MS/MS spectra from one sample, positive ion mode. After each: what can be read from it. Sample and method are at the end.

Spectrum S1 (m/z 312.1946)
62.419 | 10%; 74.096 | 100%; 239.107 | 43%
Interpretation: Tentative composition C20H26NO2+. This scan alone may not settle the call. It comes off at 9.6 min. CE 50.
Annotated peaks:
239.107: C16H15O2+ (loss of C4H11N)
74.096: C4H12N+
Candidates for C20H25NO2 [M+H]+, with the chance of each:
4-(diethylamino)-2,2-diphenylbutanoic acid, CCN(CC)CCC(C(=O)O)(c1ccccc1)c1ccccc1: 12%
other: 88%

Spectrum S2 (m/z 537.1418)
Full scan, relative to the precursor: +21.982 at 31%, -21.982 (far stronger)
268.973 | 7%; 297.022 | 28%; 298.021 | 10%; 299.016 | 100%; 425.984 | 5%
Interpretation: Tentative composition C16H35KN4NaO8S2+. This ion alone may not settle the call. It comes off at 9.6 min. CE 50.

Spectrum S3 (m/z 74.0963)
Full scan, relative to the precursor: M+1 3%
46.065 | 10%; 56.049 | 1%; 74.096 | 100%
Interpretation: Composition C4H12N+; not identified further. Class: Organonitrogen compounds. May be an in-source fragment. It comes off at 9.6 min. CE 50.
Annotated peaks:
74.096: C4H12N+ precursor
46.065: C2H8N+ (loss of C2H4)

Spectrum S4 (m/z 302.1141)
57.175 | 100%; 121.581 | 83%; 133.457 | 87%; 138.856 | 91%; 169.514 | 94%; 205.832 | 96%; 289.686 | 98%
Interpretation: Composition C10H21N3NaO4S+; not identified further. This ion alone may not settle the call. Some main peaks are unassigned, so the spectrum may be mixed. It comes off at 9.6 min. CE 50.

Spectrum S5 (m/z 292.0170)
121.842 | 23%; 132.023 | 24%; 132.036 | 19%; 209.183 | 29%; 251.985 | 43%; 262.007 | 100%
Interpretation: Tentative formulas, best first: C14H8ClFNO3+ (46% of fragment height). Neutral losses: CH2O to 262.007. It comes off at 9.6 min. CE 50.

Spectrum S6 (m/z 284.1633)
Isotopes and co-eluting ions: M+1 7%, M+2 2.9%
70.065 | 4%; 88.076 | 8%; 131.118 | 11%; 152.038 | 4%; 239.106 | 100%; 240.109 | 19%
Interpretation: Tentative formulas, best first: C10H26N3O4S+ (70% of fragment height); C18H22NO2+ (43% of fragment height). The first would be C10H25N3O4S as [M+H]+. If C10H26N3O4S+: main product ions: 239.106 C8H19N2O4S+, 152.038 C4H10NO3S+, 131.118 C6H15N2O+, 88.076 C4H10NO+, 70.065 C4H8N+. Neutral losses: C2H7N to 239.106. It comes off at 9.6 min. CE 50.

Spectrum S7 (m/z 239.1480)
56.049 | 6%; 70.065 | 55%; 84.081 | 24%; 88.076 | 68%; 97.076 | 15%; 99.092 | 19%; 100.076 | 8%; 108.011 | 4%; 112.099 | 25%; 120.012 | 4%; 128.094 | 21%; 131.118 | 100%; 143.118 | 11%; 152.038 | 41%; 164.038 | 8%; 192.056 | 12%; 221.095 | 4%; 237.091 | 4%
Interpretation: Fragments with one fitting formula: 143.118 C7H15N2O+, 131.118 C6H15N2O+, 100.076 C5H10NO+, 99.092 C5H11N2+, 97.076 C5H9N2+, 88.076 C4H10NO+, 84.081 C5H10N+, 70.065 C4H8N+, 56.049 C3H6N+. It comes off at 9.6 min. CE 50.

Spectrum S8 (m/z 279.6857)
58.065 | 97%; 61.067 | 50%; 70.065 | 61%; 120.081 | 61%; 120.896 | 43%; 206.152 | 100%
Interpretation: Reads as multiply charged ion. This ion alone may not settle the call. It comes off at 9.6 min. CE 50.

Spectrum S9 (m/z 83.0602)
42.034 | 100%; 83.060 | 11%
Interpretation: Composition C4H7N2+; not identified further. This scan alone may not settle the call. It comes off at 9.6 min. CE 50.
Annotated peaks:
83.060: C4H7N2+ precursor
42.034: C2H4N+ (loss of C2H3N)

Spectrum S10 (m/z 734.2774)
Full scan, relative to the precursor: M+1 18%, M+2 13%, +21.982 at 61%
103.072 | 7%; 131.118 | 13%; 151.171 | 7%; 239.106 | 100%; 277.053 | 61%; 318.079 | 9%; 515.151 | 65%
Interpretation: Reads as multiply charged ion. This ion alone may not settle the call. It comes off at 9.6 min. CE 50.

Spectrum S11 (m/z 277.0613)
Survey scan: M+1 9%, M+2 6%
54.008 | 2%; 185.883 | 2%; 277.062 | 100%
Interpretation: Composition C8H18KN2O4S+; not identified further. This ion alone may not settle the call. It comes off at 9.6 min. CE 50.

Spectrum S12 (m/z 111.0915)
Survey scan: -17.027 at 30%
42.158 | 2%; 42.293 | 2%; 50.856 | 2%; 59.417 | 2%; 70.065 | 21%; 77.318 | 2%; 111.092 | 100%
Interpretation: Composition C6H11N2+; not identified further. This scan alone may not settle the call. It comes off at 9.6 min. CE 50.
Annotated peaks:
111.092: C6H11N2+ precursor
70.065: C4H8N+ (loss of C2H3N)

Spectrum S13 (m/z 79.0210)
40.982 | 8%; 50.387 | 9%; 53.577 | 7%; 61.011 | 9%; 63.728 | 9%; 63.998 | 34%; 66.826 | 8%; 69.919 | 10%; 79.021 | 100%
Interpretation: [M+H]+ of C2H6OS; probably Dimethyl sulfoxide, C[S+](C)[O-] or a near isomer. The spectrum may be mixed. It comes off at 9.6 min. CE 50.

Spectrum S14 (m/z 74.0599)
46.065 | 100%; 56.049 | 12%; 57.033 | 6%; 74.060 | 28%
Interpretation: Likely formula C3H7NO ([M+H]+, ion C3H8NO+). Class: Carboxylic acids and derivatives. The spectrum may be mixed. It comes off at 9.6 min. CE 50.
Annotated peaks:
74.060: C3H8NO+ precursor
57.033: C3H5O+ (loss of NH3)
56.049: C3H6N+ (loss of H2O)
46.065: C2H8N+ (loss of CO)
Candidates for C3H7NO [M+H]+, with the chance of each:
Dimethylformamide, CN(C)C=O: 49%
N-Methylacetamide, CNC(C)=O: 3%
other: 48%

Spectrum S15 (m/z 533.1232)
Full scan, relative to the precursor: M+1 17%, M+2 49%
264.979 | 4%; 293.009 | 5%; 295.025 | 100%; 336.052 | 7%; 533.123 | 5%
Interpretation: Unknown. It comes off at 9.6 min. CE 50.

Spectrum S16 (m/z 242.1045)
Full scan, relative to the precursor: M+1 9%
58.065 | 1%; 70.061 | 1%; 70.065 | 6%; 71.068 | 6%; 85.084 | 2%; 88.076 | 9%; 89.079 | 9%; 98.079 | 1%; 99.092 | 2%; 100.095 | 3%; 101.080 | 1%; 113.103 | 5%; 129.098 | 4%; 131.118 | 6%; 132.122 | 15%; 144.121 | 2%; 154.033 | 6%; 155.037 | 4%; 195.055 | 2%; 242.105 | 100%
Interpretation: Fragments with one fitting formula: 99.092 C5H11N2+, 88.076 C4H10NO+, 70.065 C4H8N+, 58.065 C3H8N+. It comes off at 9.6 min. CE 50.

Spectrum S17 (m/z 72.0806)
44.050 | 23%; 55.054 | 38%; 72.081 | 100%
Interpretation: Likely formula C4H9N ([M+H]+, ion C4H10N+). It comes off at 9.7 min. CE 50.
Annotated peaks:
72.081: C4H10N+ precursor
55.054: C4H7+ (loss of NH3)
44.050: C2H6N+ (loss of C2H4)
Candidates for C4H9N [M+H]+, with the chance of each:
Pyrrolidine, C1CCNC1: 18%
butan-1-imine, CCCC=N: 3%
other: 79%

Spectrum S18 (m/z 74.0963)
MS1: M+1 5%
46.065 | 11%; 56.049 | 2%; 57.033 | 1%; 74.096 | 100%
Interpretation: Composition C4H12N+; not identified further. Class: Organonitrogen compounds. It comes off at 9.7 min. CE 50.
Annotated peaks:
74.096: C4H12N+ precursor
46.065: C2H8N+ (loss of C2H4)

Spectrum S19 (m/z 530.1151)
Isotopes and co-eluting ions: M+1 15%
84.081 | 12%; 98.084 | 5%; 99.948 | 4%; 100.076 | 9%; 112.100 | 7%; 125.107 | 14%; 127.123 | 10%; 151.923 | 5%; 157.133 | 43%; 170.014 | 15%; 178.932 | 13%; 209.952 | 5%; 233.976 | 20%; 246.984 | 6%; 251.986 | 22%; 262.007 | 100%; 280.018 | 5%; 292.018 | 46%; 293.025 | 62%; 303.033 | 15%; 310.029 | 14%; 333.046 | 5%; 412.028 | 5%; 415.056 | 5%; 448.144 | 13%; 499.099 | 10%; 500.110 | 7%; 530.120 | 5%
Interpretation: Fragments with one fitting formula: 157.133 C8H17N2O+, 127.123 C7H15N2+, 125.107 C7H13N2+, 100.076 C5H10NO+, 84.081 C5H10N+. It comes off at 9.7 min. CE 50.

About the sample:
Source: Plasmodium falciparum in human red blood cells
Instrument: Thermo Orbitrap Exploris 240
Material: red blood cells
Strain: PfD7-GFP
Treatment: vehicle (DMSO)
Health: infected
Time: 8 h
Sample: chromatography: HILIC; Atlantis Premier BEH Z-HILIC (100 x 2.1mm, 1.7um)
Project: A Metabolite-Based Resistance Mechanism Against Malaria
